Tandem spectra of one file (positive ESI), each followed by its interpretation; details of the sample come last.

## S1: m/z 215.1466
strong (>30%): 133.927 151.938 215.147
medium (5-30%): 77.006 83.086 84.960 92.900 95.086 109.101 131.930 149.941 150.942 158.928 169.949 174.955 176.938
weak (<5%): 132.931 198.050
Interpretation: Ion formula probably C12H23OS+. The call may need more than this one scan. Much of the strong signal is not assigned to this ion. RT 8.5 min.

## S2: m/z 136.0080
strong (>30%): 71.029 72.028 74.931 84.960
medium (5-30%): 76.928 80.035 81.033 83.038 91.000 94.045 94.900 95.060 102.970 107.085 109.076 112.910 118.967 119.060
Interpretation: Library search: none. No formula scored well. RT 8.2 min.

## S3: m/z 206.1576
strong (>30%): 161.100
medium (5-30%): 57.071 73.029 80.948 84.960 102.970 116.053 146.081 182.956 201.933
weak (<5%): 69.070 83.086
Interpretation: Ion formula probably C10H24NOS+. Another ion of the same compound would help confirm this. RT 8.5 min.
Peaks:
161.100: C8H17OS+ loss of C2H7N
83.086: C6H11+
69.070: C5H9+
57.071: C4H9+

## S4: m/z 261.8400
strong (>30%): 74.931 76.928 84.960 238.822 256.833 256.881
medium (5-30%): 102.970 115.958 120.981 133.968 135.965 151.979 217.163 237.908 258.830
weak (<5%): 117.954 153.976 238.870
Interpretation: Likely inorganic or metal-containing ion. RT 8.6 min.

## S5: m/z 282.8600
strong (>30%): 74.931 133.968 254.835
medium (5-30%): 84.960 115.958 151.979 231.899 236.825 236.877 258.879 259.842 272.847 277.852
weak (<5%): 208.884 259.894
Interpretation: Likely inorganic or metal-containing ion. RT 8.4 min.

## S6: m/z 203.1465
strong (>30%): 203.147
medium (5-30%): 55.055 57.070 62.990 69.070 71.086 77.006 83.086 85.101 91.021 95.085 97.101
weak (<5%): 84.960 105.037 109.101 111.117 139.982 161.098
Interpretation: Likely formula C11H22OS ([M+H]+, ion C11H23OS+). RT 8.5 min.
Peaks:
203.147: precursor
111.117: C8H15+ loss of C3H8OS
109.101: C8H13+ loss of C3H10OS
105.037: C4H9OS+ loss of C7H14
97.101: C7H13+
95.085: C7H11+
91.021: C3H7OS+
85.101: C6H13+
83.086: C6H11+
77.006: C2H5OS+
71.086: C5H11+
69.070: C5H9+
62.990: CH3OS+
57.070: C4H9+
55.055: C4H7+

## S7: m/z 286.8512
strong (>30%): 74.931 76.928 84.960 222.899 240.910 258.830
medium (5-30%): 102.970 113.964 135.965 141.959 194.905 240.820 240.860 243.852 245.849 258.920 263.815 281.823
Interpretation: Likely inorganic or metal-containing ion. RT 8.5 min.

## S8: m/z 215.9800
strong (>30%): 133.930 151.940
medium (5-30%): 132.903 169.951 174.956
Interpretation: Likely inorganic or metal-containing ion. RT 8.3 min.

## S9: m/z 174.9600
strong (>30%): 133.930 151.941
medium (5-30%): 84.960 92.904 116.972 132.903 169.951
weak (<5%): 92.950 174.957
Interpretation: Likely inorganic or metal-containing ion. RT 8.2 min.

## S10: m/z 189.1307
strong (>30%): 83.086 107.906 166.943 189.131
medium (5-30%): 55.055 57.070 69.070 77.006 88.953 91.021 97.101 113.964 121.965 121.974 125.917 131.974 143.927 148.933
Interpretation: Ion formula probably C10H21OS+. The call may need more than this one scan. Much of the strong signal is not assigned to this ion. RT 8.4 min.

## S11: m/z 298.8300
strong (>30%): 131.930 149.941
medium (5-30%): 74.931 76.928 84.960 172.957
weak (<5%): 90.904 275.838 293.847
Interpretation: Likely inorganic or metal-containing ion. RT 8.6 min.

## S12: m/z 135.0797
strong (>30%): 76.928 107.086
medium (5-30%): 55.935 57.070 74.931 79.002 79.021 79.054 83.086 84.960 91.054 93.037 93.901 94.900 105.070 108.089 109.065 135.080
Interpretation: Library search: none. No formula scored well. Mass differences fit CO to 107.086. Fragments with one fitting formula: 109.065 C7H9O+, 107.086 C8H11+, 105.070 C8H9+, 91.054 C7H7+, 83.086 C6H11+, 79.054 C6H7+, 57.070 C4H9+. RT 8.5 min.

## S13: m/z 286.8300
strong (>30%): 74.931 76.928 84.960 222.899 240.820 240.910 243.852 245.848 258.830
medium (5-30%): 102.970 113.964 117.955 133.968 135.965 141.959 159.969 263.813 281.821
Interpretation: Likely inorganic or metal-containing ion. RT 8.5 min.

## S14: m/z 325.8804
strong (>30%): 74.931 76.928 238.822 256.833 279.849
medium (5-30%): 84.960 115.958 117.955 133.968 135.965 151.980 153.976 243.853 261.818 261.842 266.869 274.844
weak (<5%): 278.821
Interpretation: Likely inorganic or metal-containing ion. RT 8.4 min.

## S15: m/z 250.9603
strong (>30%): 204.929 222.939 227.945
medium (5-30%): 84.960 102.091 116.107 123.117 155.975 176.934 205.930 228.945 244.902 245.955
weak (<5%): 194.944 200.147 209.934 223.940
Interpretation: Likely inorganic or metal-containing ion. RT 8.3 min.

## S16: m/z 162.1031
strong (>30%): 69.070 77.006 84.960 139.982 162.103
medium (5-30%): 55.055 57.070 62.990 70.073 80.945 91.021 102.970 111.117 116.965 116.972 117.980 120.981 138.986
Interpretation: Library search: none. No formula scored well. Fragments with one fitting formula: 111.117 C8H15+, 69.070 C5H9+, 57.070 C4H9+, 55.055 C4H7+. RT 8.5 min.

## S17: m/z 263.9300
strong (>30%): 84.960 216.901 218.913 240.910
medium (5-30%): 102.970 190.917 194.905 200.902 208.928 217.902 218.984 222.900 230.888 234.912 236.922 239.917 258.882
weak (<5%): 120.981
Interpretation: Likely inorganic or metal-containing ion. RT 8.2 min.

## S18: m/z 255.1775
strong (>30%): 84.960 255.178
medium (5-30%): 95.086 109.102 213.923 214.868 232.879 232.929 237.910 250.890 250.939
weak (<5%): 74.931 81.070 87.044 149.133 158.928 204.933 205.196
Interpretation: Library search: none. No formula scored well. Fragments with one fitting formula: 109.102 C8H13+, 95.086 C7H11+, 81.070 C6H9+. RT 8.6 min.

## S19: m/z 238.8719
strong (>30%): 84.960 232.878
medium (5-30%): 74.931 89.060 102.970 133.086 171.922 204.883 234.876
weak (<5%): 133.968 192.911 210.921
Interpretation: Likely inorganic or metal-containing ion. RT 8.4 min.

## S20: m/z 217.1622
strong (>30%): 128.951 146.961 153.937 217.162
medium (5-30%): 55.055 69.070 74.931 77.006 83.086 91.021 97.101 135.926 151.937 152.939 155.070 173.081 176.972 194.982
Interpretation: Ion formula probably C12H25OS+. This scan alone may not settle the call. Much of the strong signal is not assigned to this ion. RT 8.4 min.

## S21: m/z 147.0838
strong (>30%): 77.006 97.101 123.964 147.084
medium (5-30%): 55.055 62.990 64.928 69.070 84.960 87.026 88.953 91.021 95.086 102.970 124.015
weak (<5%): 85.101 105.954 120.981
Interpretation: Likely formula C7H14OS ([M+H]+, ion C7H15OS+). RT 8.4 min.
Peaks:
147.084: precursor
97.101: C7H13+ loss of H2OS
95.086: C7H11+ loss of H4OS
91.021: C3H7OS+ loss of C4H8
87.026: C4H7S+ loss of C3H8O
85.101: C6H13+ loss of CH2OS
77.006: C2H5OS+ loss of C5H10
69.070: C5H9+ loss of C2H6OS
62.990: CH3OS+ loss of C6H12
55.055: C4H7+ loss of C3H8OS

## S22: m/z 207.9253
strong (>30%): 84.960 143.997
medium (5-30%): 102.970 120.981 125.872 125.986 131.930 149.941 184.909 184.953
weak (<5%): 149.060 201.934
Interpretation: Likely inorganic or metal-containing ion. RT 8.5 min.

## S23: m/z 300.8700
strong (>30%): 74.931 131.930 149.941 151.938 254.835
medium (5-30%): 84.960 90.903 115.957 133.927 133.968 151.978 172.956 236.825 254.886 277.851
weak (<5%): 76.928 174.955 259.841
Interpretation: Likely inorganic or metal-containing ion. RT 8.5 min.

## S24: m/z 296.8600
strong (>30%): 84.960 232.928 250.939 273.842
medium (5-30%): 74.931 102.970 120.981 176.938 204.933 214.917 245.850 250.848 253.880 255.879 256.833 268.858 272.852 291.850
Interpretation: Likely inorganic or metal-containing ion. RT 8.4 min.

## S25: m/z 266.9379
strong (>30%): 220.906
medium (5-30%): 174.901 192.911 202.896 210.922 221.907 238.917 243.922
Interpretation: Likely inorganic or metal-containing ion. RT 8.2 min.

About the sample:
Source given for the study: environmental samples
Instrument: Q Exactive
Preparation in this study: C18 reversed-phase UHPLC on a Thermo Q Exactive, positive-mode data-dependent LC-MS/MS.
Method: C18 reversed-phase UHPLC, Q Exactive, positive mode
Study: EMP 500 Metabolomics
Repository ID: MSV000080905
